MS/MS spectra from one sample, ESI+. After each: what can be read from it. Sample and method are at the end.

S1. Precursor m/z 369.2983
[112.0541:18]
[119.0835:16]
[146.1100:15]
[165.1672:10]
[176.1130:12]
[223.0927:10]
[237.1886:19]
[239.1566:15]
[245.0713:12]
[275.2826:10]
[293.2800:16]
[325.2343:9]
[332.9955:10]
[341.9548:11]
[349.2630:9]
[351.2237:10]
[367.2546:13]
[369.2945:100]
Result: Ion formula probably C20H42NaO4+. Another ion of the same compound would help confirm this. It comes off at 7.0 min.

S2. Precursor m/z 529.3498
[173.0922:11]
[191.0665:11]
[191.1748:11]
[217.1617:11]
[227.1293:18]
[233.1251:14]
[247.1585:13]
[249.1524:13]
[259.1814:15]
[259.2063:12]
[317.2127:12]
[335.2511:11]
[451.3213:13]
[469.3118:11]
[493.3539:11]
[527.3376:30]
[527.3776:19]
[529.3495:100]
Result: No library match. No formula scored well. It comes off at 6.9 min.

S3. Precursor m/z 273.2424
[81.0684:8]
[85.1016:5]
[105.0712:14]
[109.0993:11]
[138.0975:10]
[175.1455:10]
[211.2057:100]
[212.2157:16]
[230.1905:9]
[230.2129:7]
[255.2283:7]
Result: Ion C16H33O3+, likely [M+H]+ of C16H32O3; structure open. Confidence 0.80. It comes off at 7.1 min.
Fragment ions: 81.0684: C6H9+ (loss of C10H24O3); 85.1016: C6H13+ (loss of C10H20O3); 211.2057: C14H27O+ (loss of C2H6O2)
Possible structures for C16H32O3 [M+H]+ (probability): hydroxyhexadecanoate, CCCCCCCCCCCCCCC(O)C(=O)O 7%; CC(C)CC1CC(C(C)C)C(COC(C)O)C1CO 3%; 2-hydroxyethyl tetradecanoate, CCCCCCCCCCCCCC(=O)OCCO 3%; not listed 87%

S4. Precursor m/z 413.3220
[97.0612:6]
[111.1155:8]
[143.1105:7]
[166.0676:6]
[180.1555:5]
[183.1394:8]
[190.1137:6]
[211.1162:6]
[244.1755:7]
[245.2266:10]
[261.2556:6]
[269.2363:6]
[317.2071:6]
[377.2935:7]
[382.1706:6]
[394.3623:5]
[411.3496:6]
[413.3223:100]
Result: Ion formula probably C22H46NaO5+. Another ion of the same compound would help confirm this. It comes off at 6.9 min.

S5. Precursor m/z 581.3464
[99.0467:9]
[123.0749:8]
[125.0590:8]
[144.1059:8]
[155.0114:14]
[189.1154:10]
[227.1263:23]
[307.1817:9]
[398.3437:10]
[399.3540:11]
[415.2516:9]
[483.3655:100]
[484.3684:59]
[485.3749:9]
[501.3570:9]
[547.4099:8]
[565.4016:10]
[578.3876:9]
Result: Likely the lipid PA 25:1;O2 (C28H53O10P, [M+H]+). Confidence 0.80. It comes off at 7.0 min.
Fragment ions: 125.0590: C7H9O2+; 227.1263: C12H19O4+; 483.3655: C28H51O6+ (loss of H3PO4)

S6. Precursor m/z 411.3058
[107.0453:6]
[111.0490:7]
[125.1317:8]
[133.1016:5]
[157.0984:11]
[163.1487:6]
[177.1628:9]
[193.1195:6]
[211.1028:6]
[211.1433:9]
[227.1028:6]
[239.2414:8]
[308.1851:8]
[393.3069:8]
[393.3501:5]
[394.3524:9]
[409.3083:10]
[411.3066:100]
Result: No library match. No formula scored well. Low-mass fragments fit 163.1487 C12H19+, 133.1016 C10H13+, 125.1317 C9H17+. It comes off at 7.1 min.

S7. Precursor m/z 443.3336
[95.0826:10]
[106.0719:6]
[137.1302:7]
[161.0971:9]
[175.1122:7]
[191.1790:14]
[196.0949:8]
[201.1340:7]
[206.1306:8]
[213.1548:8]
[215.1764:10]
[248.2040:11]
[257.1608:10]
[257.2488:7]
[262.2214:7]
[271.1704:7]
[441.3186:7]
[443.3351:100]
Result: Ion formula probably C23H48NaO6+. Another ion of the same compound would help confirm this. It comes off at 6.9 min.

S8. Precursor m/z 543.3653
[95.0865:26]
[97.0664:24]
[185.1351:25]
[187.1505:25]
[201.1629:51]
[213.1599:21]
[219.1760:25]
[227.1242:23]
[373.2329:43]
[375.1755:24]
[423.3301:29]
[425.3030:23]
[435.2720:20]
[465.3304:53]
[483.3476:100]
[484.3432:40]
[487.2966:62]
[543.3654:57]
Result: Ion formula probably C31H52NaO6+. Confidence 0.54. It comes off at 7.0 min.
Fragment ions: 95.0865: C7H11+; 201.1629: C15H21+; 227.1242: C10H20NaO4+; 373.2329: C21H34NaO4+ (loss of C10H18O2); 375.1755: C19H28NaO6+ (loss of C12H24); 465.3304: C29H46NaO3+ (loss of C2H6O3); 543.3654: C31H52NaO6+ (precursor)

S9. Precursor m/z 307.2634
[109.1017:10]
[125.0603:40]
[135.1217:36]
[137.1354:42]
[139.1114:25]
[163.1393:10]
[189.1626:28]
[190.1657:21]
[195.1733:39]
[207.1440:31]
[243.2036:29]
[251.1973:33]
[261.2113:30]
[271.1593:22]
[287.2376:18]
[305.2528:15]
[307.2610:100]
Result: Ion formula probably C20H35O2+. It comes off at 7.1 min.

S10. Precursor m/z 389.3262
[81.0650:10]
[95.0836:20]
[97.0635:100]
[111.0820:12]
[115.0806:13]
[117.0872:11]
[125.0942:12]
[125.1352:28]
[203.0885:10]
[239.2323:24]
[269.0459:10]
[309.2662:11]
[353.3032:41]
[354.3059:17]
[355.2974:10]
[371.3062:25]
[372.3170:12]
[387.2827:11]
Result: Ion formula probably C22H45O5+. Much of the strong signal is not assigned to this ion. It comes off at 7.2 min.

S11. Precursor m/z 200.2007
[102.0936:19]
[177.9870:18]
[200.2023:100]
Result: The ion is C12H26NO+. A better scan would help confirm this. It comes off at 7.0 min.

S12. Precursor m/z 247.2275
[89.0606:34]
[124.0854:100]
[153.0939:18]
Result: Ion formula probably C14H31O3+. A better scan would help confirm this. It comes off at 7.0 min.

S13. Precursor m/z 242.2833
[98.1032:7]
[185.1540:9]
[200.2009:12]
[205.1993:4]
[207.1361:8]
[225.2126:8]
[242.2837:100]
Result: Ion formula probably C16H36N+. It comes off at 7.0 min.

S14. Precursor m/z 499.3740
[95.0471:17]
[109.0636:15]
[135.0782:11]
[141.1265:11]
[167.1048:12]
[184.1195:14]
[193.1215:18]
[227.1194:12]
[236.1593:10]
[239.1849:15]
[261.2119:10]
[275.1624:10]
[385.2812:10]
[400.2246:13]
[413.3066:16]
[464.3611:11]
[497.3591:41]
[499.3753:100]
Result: Ion formula probably C30H52NaO4+. A better scan would help confirm this. It comes off at 6.9 min.

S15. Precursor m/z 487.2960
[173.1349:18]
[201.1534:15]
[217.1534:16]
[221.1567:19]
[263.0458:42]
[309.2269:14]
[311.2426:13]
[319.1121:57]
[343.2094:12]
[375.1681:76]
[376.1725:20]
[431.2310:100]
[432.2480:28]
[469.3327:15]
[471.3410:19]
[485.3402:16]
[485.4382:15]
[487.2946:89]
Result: Ion C29H44O4P+, likely [M+H]+ of C29H43O4P; structure open. It comes off at 7.0 min.

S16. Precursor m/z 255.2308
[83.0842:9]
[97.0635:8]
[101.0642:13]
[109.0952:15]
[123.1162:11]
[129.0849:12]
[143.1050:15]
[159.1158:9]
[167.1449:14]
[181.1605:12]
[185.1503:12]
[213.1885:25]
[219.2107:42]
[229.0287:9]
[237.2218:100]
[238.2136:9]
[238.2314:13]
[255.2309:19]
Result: A weak lead: FA 16:1, C16H30O2, [M+H]+. Confidence 0.61. It comes off at 7.2 min.
Fragment ions: 83.0842: C6H11+ (loss of C10H20O2); 97.0635: C6H9O+ (loss of C10H22O); 123.1162: C9H15+ (loss of C7H16O2); 219.2107: C16H27+ (loss of 2 H2O); 237.2218: C16H29O+ (loss of H2O); 255.2309: C16H31O2+ (precursor)

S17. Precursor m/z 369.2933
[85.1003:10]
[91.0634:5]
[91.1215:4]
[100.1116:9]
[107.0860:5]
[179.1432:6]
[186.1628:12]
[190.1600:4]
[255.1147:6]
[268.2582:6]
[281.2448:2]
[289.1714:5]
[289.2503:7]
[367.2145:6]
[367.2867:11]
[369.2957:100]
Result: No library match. No formula scored well. Low-mass fragments fit 107.0860 C8H11+, 100.1116 C6H14N+, 85.1003 C6H13+. It comes off at 6.9 min.

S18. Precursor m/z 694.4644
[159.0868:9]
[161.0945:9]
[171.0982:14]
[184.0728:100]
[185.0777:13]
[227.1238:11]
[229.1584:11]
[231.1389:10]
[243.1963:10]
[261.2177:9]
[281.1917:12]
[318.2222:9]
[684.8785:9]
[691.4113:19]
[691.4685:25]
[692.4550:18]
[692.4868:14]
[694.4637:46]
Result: A weak lead: PS 29:0, C35H68NO10P, [M+H]+. Confidence 0.64. It comes off at 7.0 min.
Fragment ions: 161.0945: C11H13O+; 184.0728: C5H15NO4P+; 229.1584: C16H21O+; 231.1389: C15H19O2+; 243.1963: C14H27O3+; 281.1917: C20H25O+; 318.2222: C23H28N+; 694.4637: C35H69NO10P+ (precursor)

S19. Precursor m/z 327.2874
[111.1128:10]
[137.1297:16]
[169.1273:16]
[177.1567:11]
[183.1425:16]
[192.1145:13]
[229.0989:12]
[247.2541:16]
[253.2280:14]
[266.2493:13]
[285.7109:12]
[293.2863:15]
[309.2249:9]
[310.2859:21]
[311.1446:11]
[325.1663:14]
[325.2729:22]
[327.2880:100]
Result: Ion formula probably C20H39O3+. A better scan would help confirm this. It comes off at 7.1 min.

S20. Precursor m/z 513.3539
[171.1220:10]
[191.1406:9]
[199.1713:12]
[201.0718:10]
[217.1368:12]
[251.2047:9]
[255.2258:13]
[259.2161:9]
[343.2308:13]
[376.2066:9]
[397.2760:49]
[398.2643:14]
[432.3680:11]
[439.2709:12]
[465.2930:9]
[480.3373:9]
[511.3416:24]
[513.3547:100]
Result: Ion formula probably C30H50NaO5+. A better scan would help confirm this. Much of the strong signal is not assigned to this ion. It comes off at 7.1 min.

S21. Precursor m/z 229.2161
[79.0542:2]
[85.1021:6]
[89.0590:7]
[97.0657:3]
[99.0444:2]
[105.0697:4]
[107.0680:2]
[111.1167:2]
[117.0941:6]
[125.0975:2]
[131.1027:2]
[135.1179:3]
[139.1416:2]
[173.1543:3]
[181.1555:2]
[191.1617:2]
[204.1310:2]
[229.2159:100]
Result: Ion C14H29O2+, likely [M+H]+ of C14H28O2; structure open. It comes off at 7.0 min.

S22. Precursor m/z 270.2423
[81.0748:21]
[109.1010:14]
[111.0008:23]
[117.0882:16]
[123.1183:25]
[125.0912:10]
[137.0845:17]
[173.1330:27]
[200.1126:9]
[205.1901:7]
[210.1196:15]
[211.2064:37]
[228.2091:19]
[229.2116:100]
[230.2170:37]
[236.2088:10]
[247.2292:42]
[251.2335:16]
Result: Ion formula probably C16H32NO2+. Much of the strong signal is not assigned to this ion. It comes off at 7.0 min.

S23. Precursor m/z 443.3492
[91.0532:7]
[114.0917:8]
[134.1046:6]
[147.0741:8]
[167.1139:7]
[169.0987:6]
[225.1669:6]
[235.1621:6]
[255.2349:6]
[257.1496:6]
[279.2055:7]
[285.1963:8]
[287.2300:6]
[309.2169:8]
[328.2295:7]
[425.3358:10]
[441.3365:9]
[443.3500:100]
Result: Ion formula probably C29H47O3+. A better scan would help confirm this. It comes off at 7.2 min.

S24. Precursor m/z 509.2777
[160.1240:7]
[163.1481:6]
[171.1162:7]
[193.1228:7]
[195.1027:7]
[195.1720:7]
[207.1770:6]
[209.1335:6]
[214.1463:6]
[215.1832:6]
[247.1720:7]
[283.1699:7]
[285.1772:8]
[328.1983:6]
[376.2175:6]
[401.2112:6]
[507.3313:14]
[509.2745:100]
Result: Ion formula probably C29H43NaO4P+. Another ion of the same compound would help confirm this. It comes off at 7.0 min.

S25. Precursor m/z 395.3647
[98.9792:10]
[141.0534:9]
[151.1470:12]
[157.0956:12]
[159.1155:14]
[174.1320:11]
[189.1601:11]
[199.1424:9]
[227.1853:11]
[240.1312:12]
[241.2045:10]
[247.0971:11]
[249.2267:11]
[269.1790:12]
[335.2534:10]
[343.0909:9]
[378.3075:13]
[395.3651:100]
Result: Ion formula probably C29H47+. A better scan would help confirm this. It comes off at 7.1 min.

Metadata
MS platform: maXis
Study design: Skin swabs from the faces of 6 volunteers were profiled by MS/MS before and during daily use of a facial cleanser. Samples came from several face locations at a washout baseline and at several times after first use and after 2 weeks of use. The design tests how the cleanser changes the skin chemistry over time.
Run type: blank
Project: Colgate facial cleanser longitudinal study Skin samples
